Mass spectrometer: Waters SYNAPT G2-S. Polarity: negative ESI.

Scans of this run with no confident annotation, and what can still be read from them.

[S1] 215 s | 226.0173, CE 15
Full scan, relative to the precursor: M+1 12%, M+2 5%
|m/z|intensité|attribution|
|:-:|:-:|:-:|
|131.037|100||
|146.061|75|C9H8NO-|
|214.060|32||
|214.065|26||
|201.090|25||
|213.061|15||
|212.047|13||
|213.054|10||
|144.047|8|C9H6NO-|
|132.039|7||
|147.064|6||
|151.869|6||
|137.098|5||
|76.031|5||
|183.044|5||
|184.043|5||
|215.062|5||
|132.044|5||
|157.031|5||
|80.965|5|HO3S-|
|196.053|4||
|108.013|4||
|87.046|4||
|167.052|4||
|211.095|4||
|133.044|4||
|171.046|4||
|151.035|3||
What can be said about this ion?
Likely formula C9H9NO4S ([M-H]-, ion C9H8NO4S-). A better scan would help confirm this.
Structure candidates for C9H9NO4S [M-H]-, most likely first: Cn1ccc2cc(OS(=O)(=O)O)ccc21 (in silico) 7%; Cn1cc(OS(=O)(=O)O)c2ccccc21 (in silico) 3%; not listed 90%

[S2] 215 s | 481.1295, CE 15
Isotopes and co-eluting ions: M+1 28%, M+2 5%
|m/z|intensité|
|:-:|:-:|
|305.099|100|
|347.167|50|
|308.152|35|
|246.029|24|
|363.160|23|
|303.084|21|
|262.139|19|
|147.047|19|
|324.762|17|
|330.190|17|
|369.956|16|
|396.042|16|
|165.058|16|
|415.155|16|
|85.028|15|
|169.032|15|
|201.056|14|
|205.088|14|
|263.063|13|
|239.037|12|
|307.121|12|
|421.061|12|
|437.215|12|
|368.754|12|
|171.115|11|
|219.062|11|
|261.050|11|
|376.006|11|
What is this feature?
Ion formula probably C20H26NaO12-. Another ion of the same compound would help confirm this.

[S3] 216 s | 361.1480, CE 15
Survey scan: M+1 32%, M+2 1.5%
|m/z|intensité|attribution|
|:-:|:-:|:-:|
|361.148|100|precursor|
|185.118|27|C10H17O3-|
|113.026|18|C5H5O3-|
|71.016|7||
|73.030|7|C3H5O2-|
|243.126|7|C12H19O5-|
|137.097|6|C9H13O-|
|158.938|6||
|99.007|6|C4H3O3-|
|304.116|5||
|278.046|5||
|87.009|5|C3H3O3-|
|203.004|4||
|187.131|4||
|184.104|4||
|79.957|4||
|59.013|4|C2H3O2-|
|250.243|4||
|263.139|4||
|147.039|4||
|225.078|4|C11H13O5-|
|350.889|4||
|133.033|3||
|149.094|3||
|174.056|3||
|283.092|3||
|129.070|3||
|219.062|3||
Which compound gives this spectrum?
Likely formula C16H26O9 ([M-H]-, ion C16H25O9-). A better scan would help confirm this.
